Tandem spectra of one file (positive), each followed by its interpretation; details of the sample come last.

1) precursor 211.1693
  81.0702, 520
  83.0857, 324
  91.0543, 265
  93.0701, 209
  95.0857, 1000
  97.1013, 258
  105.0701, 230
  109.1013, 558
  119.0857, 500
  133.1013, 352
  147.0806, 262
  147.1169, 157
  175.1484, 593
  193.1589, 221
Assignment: Likely the lipid FA 13:1;O (C13H24O3, [M+H-H2O]+). Observed at 9.2 min.
Peaks:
- 81.0702 = C6H9+
- 83.0857 = C6H11+
- 91.0543 = C7H7+
- 93.0701 = C7H9+
- 95.0857 = C7H11+
- 97.1013 = C7H13+
- 105.0701 = C8H9+
- 109.1013 = C8H13+
- 133.1013 = C10H13+
- 147.1169 = C11H15+
- 175.1484 = C13H19+
- 193.1589 = C13H21O+

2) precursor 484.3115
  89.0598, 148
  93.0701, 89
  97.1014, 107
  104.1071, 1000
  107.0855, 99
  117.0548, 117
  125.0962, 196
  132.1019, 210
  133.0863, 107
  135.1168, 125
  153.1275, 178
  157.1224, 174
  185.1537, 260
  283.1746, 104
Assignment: Tentative composition C22H46NO10+. Observed at 9.1 min.
Peaks:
- 89.0598 = C4H9O2+
- 93.0701 = C7H9+
- 97.1014 = C7H13+
- 104.1071 = C5H14NO+
- 107.0855 = C8H11+
- 117.0548 = C5H9O3+
- 125.0962 = C8H13O+
- 132.1019 = C6H14NO2+
- 133.0863 = C6H13O3+
- 135.1168 = C10H15+
- 153.1275 = C10H17O+
- 157.1224 = C9H17O2+
- 185.1537 = C11H21O2+
- 283.1746 = C12H27O7+

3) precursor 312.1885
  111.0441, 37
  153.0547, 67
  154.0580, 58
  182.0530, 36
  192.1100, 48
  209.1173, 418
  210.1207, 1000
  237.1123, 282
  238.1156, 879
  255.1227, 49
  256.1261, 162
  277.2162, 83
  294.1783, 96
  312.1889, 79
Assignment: Tentative composition C17H27O5+. What was isolated is the M+1 isotope of that ion. Observed at 9.2 min.

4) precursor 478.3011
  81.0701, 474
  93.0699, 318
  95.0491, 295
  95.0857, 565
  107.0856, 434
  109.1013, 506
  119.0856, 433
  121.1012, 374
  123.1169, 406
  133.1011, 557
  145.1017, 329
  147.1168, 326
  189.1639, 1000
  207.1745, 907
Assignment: Likely formula C23H40O9 ([M+NH4]+, ion C23H44NO9+). A better scan would help confirm this. Observed at 9.1 min.
Peaks:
- 81.0701 = C6H9+
- 93.0699 = C7H9+
- 95.0491 = C6H7O+
- 95.0857 = C7H11+
- 107.0856 = C8H11+
- 109.1013 = C8H13+
- 119.0856 = C9H11+
- 121.1012 = C9H13+
- 123.1169 = C9H15+
- 133.1011 = C10H13+
- 145.1017 = C11H13+
- 147.1168 = C11H15+
- 189.1639 = C14H21+
- 207.1745 = C14H23O+

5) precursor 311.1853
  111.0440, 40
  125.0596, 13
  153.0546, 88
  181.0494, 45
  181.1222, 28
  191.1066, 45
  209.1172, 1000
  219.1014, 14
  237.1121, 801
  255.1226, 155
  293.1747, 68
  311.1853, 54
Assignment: Tentative composition C17H27O5+. Observed at 9.1 min.
Peaks:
- 153.0546 = C8H9O3+
- 181.0494 = C9H9O4+
- 191.1066 = C12H15O2+
- 209.1172 = C12H17O3+
- 237.1121 = C13H17O4+
- 255.1226 = C13H19O5+
- 293.1747 = C17H25O4+
- 311.1853 = precursor

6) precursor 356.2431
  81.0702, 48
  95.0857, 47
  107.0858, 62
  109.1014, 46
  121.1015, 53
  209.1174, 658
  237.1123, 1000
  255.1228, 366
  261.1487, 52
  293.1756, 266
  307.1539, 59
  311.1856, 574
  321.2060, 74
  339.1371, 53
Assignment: Tentative composition C19H34NO5+. Observed at 9.2 min.
Peaks:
- 81.0702 = C6H9+
- 95.0857 = C7H11+
- 107.0858 = C8H11+
- 109.1014 = C8H13+
- 121.1015 = C9H13+
- 209.1174 = C12H17O3+
- 255.1228 = C13H19O5+
- 261.1487 = C16H21O3+
- 293.1756 = C17H25O4+
- 311.1856 = C17H27O5+
- 321.2060 = C19H29O4+

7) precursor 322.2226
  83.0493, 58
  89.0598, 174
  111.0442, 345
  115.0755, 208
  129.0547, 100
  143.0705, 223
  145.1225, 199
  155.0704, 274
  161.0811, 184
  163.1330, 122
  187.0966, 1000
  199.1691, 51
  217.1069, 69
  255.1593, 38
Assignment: Ion formula C15H32NO6+; adduct and structure open. Observed at 9.3 min.
Peaks:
- 83.0493 = C5H7O+
- 89.0598 = C4H9O2+
- 111.0442 = C6H7O2+
- 115.0755 = C6H11O2+
- 129.0547 = C6H9O3+
- 143.0705 = C7H11O3+
- 145.1225 = C8H17O2+
- 155.0704 = C8H11O3+
- 161.0811 = C7H13O4+
- 163.1330 = C8H19O3+
- 199.1691 = C12H23O2+

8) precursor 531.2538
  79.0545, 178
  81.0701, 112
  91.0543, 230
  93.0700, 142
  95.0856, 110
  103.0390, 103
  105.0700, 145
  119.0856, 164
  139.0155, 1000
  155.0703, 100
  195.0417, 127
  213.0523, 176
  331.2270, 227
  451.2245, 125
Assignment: By mass alone: 155.0703 C8H11O3+, 119.0856 C9H11+, 105.0700 C8H9+, 103.0390 C4H7O3+, 95.0856 C7H11+, 93.0700 C7H9+, 91.0543 C7H7+, 81.0701 C6H9+, 79.0545 C6H7+. Often a marker: 91.0543 (benzyl or tropylium); isomers are possible. Observed at 9.2 min.

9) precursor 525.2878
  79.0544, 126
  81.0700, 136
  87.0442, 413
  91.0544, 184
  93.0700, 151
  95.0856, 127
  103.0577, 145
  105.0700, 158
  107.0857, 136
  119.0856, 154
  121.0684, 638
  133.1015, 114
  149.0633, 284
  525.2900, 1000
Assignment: Ranked ion formulas (unconfirmed): C28H45O7S+ (score 0.72, explains 97%). The first would be C28H44O7S as [M+H]+. Under C28H45O7S+: peaks explained: 149.0633 C6H13O2S+, 133.1015 C10H13+, 121.0684 C5H13OS+, 119.0856 C9H11+, 107.0857 C8H11+, 105.0700 C8H9+, 103.0577 C5H11S+, 95.0856 C7H11+, 93.0700 C7H9+, 91.0544 C7H7+, 87.0442 C4H7O2+, 81.0700 C6H9+, 79.0544 C6H7+. Observed at 9.3 min.

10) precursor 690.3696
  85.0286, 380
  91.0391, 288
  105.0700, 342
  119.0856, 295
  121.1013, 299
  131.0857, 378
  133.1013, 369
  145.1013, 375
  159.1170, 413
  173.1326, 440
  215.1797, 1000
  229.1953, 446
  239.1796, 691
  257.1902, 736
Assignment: Tentative composition C33H56NO14+. Observed at 9.1 min.
Peaks:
- 85.0286 = C4H5O2+
- 91.0391 = C3H7O3+
- 105.0700 = C8H9+
- 119.0856 = C9H11+
- 121.1013 = C9H13+
- 131.0857 = C10H11+
- 133.1013 = C10H13+
- 145.1013 = C11H13+
- 159.1170 = C12H15+
- 173.1326 = C13H17+
- 215.1797 = C16H23+
- 229.1953 = C17H25+
- 239.1796 = C18H23+
- 257.1902 = C18H25O+

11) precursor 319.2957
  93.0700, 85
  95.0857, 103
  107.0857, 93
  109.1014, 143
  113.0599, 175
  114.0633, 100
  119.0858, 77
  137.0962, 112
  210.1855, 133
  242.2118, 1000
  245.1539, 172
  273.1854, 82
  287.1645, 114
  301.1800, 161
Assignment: By mass alone: 119.0858 C9H11+, 113.0599 C6H9O2+, 109.1014 C8H13+, 107.0857 C8H11+, 95.0857 C7H11+, 93.0700 C7H9+. Ranked ion formulas (unconfirmed): C17H39N2O3+ (score 0.08, explains 66%). Observed at 9.2 min.

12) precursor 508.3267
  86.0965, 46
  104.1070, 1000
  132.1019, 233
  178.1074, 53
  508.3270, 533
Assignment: [M+H]+ of C28H45NO7; probably CCC=CCC=CCC=CCC=CCC=CCC(=O)OCC(O)COC(OCC[N+](C)(C)C)C(=O)[O-] or a near isomer. Observed at 9.1 min.
Ranked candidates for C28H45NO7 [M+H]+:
- CCC=CCC=CCC=CCC=CCC=CCC(=O)OCC(O)COC(OCC[N+](C)(C)C)C(=O)[O-] 0.71
- not listed 0.29
Peaks:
- 86.0965 = C5H12N+
- 104.1070 = C5H14NO+
- 132.1019 = C6H14NO2+
- 178.1074 = C7H16NO4+
- 508.3270 = precursor

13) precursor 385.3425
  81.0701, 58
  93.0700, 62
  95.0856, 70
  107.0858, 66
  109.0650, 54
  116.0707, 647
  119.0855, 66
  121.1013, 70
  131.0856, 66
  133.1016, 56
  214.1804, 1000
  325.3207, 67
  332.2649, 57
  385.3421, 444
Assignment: Ranked ion formulas (unconfirmed): C22H45N2O3+ (score 0.80, explains 93%). The first would be C22H44N2O3 as [M+H]+. Under C22H45N2O3+: assigned ions: 325.3207 C20H41N2O+, 214.1804 C12H24NO2+, 133.1016 C10H13+, 131.0856 C10H11+, 121.1013 C9H13+, 119.0855 C9H11+, 116.0707 C5H10NO2+, 109.0650 C7H9O+, 107.0858 C8H11+, 95.0856 C7H11+, 93.0700 C7H9+, 81.0701 C6H9+. Observed at 9.1 min.

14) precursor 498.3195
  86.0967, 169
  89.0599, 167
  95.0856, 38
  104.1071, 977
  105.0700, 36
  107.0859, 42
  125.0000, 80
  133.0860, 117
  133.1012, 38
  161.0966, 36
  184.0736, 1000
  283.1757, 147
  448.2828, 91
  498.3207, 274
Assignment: Tentatively the lipid LPC 15:0;O (C23H48NO8P, [M+H]+). Observed at 9.3 min.
Peaks:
- 86.0967 = C5H12N+
- 89.0599 = C4H9O2+
- 104.1071 = C5H14NO+
- 107.0859 = C8H11+
- 125.0000 = C2H6O4P+
- 133.0860 = C6H13O3+
- 184.0736 = C5H15NO4P+
- 448.2828 = C22H43NO6P+
- 498.3207 = precursor

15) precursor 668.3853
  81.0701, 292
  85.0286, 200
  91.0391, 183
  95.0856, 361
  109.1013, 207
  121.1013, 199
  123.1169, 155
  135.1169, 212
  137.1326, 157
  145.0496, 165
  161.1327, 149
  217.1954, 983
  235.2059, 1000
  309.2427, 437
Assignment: Tentative composition C31H58NO14+. Observed at 9.3 min.
Peaks:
- 81.0701 = C6H9+
- 85.0286 = C4H5O2+
- 91.0391 = C3H7O3+
- 95.0856 = C7H11+
- 109.1013 = C8H13+
- 121.1013 = C9H13+
- 123.1169 = C9H15+
- 135.1169 = C10H15+
- 137.1326 = C10H17+
- 145.0496 = C6H9O4+
- 161.1327 = C12H17+
- 217.1954 = C16H25+
- 235.2059 = C16H27O+
- 309.2427 = C19H33O3+

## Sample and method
Source given for the study: Ocean Environmental Samples
Instrument: Q Exactive
Method: Q Exactive
Data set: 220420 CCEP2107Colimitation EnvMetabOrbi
Keywords: Ocean
Accession: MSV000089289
